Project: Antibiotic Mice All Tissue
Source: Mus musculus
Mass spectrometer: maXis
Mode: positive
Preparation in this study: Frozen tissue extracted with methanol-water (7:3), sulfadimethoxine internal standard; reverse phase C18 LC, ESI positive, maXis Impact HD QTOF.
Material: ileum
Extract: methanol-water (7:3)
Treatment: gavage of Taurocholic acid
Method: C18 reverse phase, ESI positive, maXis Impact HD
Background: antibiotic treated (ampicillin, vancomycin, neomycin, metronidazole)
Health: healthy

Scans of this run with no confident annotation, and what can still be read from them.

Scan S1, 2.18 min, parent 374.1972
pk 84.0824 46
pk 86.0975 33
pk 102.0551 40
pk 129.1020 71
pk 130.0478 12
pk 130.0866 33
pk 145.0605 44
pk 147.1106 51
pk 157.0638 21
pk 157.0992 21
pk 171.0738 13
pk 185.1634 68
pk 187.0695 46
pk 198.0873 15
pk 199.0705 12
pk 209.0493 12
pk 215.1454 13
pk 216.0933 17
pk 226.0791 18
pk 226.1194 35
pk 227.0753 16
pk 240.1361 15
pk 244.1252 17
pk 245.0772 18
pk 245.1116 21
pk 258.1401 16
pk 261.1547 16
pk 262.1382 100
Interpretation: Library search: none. No formula scored well. Fragments with one fitting formula: 130.0866 C6H12NO2+, 102.0551 C4H8NO2+.

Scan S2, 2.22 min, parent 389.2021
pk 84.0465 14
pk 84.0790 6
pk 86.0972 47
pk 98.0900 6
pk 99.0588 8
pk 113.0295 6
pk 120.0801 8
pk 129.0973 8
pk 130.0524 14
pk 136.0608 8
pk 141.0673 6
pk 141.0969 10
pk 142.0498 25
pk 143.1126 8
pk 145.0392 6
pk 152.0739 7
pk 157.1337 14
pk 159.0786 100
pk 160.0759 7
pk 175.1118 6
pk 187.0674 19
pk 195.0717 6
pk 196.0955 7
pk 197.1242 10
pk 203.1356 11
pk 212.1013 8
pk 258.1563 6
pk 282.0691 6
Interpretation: Fragments: 197.1242 C5H17N4O4+, 157.1337 C8H17N2O+, 142.0498 C6H8NO3+, 86.0972 C5H12N+. Tentative composition C16H29N4O7+. (p = 0.52)

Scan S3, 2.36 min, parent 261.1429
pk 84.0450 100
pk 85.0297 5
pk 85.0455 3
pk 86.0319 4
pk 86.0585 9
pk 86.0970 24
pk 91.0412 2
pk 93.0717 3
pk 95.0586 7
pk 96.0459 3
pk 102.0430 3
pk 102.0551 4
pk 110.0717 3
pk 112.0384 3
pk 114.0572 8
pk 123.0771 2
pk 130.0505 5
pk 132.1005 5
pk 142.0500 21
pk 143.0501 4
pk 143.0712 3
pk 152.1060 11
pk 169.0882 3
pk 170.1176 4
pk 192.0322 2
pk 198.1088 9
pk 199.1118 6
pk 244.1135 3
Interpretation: Fragments: 142.0500 C6H8NO3+, 86.0970 C5H12N+, 84.0450 C4H6NO+. Likely gamma-Glutamylleucine, CC(C)CC(NC(=O)CCC(N)C(=O)O)C(=O)O or a close isomer (C11H20N2O5, [M+H]+). (p = 0.89).
Candidates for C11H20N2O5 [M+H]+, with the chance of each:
  0.46 gamma-Glutamylleucine, CC(C)CC(NC(=O)CCC(N)C(=O)O)C(=O)O
  0.05 gamma-Glu-Ile, CCC(C)C(NC(=O)CCC(N)C(=O)O)C(=O)O
  0.04 CC(C)CC(NC(CCC(N)=O)C(=O)O)C(=O)O
  0.03 Glu-Leu, CC(C)CC(NC(=O)C(N)CCC(=O)O)C(=O)O
  0.42 none of these

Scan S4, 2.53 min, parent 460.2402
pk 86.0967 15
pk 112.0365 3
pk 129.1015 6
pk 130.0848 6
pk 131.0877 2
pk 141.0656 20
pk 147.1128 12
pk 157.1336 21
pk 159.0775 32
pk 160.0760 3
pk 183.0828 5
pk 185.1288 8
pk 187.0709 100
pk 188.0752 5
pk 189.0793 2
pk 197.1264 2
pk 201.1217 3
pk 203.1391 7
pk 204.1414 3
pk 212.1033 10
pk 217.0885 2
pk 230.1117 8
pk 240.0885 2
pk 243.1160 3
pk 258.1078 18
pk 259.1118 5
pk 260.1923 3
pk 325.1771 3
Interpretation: Fragments: 258.1078 C10H16N3O5+, 187.0709 C7H11N2O4+, 157.1336 C8H17N2O+, 147.1128 C6H15N2O2+, 141.0656 C6H9N2O2+, 86.0967 C5H12N+. Likely formula C19H33N5O8 ([M+H]+, ion C19H34N5O8+). (p = 0.80)

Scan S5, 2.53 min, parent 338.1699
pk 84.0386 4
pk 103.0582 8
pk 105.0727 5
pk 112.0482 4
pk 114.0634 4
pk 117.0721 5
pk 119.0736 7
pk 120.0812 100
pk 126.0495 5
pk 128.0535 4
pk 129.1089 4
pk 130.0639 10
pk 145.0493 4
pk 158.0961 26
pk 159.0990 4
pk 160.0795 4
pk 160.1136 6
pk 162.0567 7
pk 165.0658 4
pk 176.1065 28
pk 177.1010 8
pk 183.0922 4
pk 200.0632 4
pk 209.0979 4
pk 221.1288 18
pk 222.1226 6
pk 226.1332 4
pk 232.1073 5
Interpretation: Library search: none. Candidate ion formulas, none certain: C16H24N3O5+ (score 0.34, explains 74%). Fragments with one fitting formula: 158.0961 C11H12N+, 120.0812 C8H10N+. Commonly read as 120.0812 (phenylalanine immonium), though other structures fit.

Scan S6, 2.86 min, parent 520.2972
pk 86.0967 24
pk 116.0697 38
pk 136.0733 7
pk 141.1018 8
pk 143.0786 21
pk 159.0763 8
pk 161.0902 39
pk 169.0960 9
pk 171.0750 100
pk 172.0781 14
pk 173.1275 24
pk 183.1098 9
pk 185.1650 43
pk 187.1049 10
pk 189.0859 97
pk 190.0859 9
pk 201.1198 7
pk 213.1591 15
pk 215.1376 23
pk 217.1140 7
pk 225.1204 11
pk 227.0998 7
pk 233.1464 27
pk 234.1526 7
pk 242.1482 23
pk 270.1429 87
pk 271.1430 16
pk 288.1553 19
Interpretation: Main product ions: 270.1429 C12H20N3O4+, 189.0859 C7H13N2O4+, 185.1650 C10H21N2O+. Tentatively Seryl-Threonyl-Valyl-Leucyl-Threonine, CC(C)CC(NC(=O)C(NC(=O)C(NC(=O)C(N)CO)C(C)O)C(C)C)C(=O)NC(C(=O)O)C(C)O or a related isomer (C22H41N5O9, [M+H]+). (p = 0.51).
Candidates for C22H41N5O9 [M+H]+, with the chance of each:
  0.18 Seryl-Threonyl-Valyl-Leucyl-Threonine, CC(C)CC(NC(=O)C(NC(=O)C(NC(=O)C(N)CO)C(C)O)C(C)C)C(=O)NC(C(=O)O)C(C)O
  0.82 none of these

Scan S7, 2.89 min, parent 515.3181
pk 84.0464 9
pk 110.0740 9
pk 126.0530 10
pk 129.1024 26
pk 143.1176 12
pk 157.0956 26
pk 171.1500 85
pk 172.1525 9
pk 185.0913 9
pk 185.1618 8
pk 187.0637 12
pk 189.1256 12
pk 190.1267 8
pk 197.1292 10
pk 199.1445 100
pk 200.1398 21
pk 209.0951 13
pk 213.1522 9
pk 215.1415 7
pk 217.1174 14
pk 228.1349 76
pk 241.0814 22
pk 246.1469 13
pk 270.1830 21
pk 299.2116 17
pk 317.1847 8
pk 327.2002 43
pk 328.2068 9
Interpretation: Fragment formulas: 199.1445 C10H19N2O2+, 171.1500 C9H19N2O+. Likely formula C23H42N6O7 ([M+H]+, ion C23H43N6O7+). (p = 0.89).
Candidates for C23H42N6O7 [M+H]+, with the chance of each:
  0.17 CC(NC(=O)C(NC(=O)CNC(=O)C(C)NC(=O)C(NC(=O)C(N)C(C)C)C(C)C)C(C)C)C(=O)O (in silico)
  0.83 none of these

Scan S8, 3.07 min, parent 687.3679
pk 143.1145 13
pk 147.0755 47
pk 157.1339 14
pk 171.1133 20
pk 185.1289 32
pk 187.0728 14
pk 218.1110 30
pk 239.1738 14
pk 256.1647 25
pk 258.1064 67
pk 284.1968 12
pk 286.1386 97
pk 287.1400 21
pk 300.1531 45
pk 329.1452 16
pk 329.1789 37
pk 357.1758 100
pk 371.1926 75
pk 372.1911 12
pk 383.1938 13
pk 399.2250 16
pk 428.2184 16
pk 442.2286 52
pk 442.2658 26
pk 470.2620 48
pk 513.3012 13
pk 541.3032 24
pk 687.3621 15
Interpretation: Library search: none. No formula scored well. Fragments with one fitting formula: 157.1339 C8H17N2O+, 147.0755 C5H11N2O3+.

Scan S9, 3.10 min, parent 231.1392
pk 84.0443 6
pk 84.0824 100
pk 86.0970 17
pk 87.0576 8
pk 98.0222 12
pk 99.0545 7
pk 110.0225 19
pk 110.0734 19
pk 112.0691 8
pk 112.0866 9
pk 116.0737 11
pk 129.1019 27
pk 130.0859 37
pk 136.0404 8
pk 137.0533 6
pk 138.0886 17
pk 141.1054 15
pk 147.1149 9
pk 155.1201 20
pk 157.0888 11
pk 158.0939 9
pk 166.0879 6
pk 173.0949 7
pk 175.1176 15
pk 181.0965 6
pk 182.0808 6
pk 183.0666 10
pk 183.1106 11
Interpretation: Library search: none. No formula scored well. Fragments with one fitting formula: 86.0970 C5H12N+. Commonly read as 86.0970 (leucine or isoleucine immonium), though other structures fit.

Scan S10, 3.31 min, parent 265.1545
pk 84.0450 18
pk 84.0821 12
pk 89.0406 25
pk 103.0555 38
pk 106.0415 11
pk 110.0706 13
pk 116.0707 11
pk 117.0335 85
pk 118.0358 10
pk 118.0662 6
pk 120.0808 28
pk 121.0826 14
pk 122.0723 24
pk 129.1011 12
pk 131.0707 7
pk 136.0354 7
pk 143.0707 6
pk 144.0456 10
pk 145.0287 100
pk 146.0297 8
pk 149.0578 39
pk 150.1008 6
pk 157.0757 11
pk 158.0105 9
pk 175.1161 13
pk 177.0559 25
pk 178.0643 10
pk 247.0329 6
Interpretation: Main product ions: 145.0287 C9H5O2+, 117.0335 C8H5O+. Likely Feruloylputrescine, COc1cc(C=CC(=O)NCCCCN)ccc1O (C14H20N2O3, [M+H]+). (p = 0.78).
Candidates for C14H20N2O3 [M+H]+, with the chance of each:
  0.78 Feruloylputrescine, COc1cc(C=CC(=O)NCCCCN)ccc1O
  0.07 COc1ccc(C=CC(=O)NCCCCN)cc1O
  0.15 none of these

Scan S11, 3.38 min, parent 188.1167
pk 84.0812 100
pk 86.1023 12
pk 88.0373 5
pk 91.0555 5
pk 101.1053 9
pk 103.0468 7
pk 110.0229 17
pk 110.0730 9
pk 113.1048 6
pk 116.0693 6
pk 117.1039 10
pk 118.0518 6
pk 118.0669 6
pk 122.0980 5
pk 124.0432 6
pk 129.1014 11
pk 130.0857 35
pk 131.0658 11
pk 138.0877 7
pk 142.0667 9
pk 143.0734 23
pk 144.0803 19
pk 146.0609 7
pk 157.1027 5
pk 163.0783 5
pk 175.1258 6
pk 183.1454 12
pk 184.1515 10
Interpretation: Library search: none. No formula scored well. Fragments with one fitting formula: 144.0803 C10H10N+, 84.0812 C5H10N+. Commonly read as 84.0812 (lysine or pipecolate immonium), though other structures fit.

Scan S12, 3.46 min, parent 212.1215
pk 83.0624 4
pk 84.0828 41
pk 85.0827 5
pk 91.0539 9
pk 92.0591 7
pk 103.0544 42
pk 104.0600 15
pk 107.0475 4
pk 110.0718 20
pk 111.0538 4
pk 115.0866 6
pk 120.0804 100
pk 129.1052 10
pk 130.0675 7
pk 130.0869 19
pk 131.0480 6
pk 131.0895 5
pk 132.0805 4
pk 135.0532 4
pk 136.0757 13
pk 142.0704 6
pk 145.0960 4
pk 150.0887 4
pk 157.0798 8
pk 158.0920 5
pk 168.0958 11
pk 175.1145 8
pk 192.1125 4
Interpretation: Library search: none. No formula scored well. Fragments with one fitting formula: 120.0804 C8H10N+, 91.0539 C7H7+. Commonly read as 120.0804 (phenylalanine immonium), though other structures fit.

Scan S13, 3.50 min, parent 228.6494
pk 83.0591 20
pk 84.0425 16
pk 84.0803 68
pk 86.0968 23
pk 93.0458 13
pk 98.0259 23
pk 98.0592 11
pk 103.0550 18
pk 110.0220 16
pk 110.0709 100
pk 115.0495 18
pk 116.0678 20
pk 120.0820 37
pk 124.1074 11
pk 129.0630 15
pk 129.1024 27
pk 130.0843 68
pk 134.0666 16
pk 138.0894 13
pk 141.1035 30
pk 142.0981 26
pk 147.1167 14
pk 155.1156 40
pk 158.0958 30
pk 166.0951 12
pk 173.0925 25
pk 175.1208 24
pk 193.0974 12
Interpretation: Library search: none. No formula scored well.

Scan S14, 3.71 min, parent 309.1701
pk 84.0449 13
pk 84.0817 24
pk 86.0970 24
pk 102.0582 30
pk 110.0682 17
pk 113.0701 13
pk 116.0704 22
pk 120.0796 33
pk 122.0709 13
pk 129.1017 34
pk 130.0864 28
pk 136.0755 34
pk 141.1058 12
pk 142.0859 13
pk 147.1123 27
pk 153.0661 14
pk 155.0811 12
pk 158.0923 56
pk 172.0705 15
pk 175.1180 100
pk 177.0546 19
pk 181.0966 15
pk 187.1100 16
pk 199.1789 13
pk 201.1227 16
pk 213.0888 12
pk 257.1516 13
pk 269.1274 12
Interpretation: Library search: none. No formula scored well. Fragments with one fitting formula: 147.1123 C6H15N2O2+, 116.0704 C5H10NO2+, 86.0970 C5H12N+, 84.0817 C5H10N+, 84.0449 C4H6NO+. Commonly read as 86.0970 (leucine or isoleucine immonium), 84.0817 (lysine or pipecolate immonium), though other structures fit.

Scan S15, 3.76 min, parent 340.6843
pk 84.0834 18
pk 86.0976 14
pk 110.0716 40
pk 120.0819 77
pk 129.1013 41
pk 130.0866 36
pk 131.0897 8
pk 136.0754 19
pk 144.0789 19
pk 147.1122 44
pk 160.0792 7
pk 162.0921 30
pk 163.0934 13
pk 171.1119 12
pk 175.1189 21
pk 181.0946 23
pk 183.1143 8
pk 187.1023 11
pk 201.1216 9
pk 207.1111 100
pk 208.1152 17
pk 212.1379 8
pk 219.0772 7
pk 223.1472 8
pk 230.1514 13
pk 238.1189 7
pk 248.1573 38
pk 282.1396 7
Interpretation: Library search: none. No formula scored well. Fragments with one fitting formula: 130.0866 C6H12NO2+.

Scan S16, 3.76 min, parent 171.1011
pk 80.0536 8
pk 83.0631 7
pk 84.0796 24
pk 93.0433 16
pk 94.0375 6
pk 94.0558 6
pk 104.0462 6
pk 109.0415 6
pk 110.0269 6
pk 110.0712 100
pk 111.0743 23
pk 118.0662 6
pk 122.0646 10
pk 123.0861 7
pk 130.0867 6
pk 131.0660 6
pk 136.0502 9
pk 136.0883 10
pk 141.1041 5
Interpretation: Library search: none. No formula scored well. Fragments with one fitting formula: 130.0867 C6H12NO2+.

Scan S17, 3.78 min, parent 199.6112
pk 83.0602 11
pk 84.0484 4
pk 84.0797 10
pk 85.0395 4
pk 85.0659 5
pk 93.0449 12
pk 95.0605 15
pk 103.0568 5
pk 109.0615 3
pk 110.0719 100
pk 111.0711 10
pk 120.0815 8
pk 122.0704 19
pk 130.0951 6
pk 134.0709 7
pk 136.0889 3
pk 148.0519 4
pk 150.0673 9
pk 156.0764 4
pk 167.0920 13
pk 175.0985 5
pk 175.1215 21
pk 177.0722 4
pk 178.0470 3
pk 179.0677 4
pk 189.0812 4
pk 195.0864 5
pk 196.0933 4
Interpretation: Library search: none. No formula scored well.

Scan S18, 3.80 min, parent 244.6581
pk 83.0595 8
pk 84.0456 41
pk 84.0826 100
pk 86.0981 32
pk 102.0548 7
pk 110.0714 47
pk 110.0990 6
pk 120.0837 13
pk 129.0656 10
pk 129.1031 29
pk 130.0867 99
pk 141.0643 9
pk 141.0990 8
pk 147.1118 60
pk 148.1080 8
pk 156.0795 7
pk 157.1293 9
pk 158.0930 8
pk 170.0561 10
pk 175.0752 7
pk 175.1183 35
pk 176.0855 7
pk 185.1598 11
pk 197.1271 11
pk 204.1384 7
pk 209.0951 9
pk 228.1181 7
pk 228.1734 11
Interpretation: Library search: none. No formula scored well.

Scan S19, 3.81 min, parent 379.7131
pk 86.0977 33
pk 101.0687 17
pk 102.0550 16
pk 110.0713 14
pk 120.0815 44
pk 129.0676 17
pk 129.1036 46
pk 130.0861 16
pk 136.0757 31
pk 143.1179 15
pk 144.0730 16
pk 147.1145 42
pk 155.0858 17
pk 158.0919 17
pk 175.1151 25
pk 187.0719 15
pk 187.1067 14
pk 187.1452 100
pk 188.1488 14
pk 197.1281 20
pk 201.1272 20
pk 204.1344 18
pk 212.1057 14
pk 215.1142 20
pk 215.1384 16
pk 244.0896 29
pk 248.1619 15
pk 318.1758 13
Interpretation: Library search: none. No formula scored well. Fragments with one fitting formula: 155.0858 C12H11+, 120.0815 C8H10N+, 102.0550 C4H8NO2+. Commonly read as 120.0815 (phenylalanine immonium), though other structures fit.
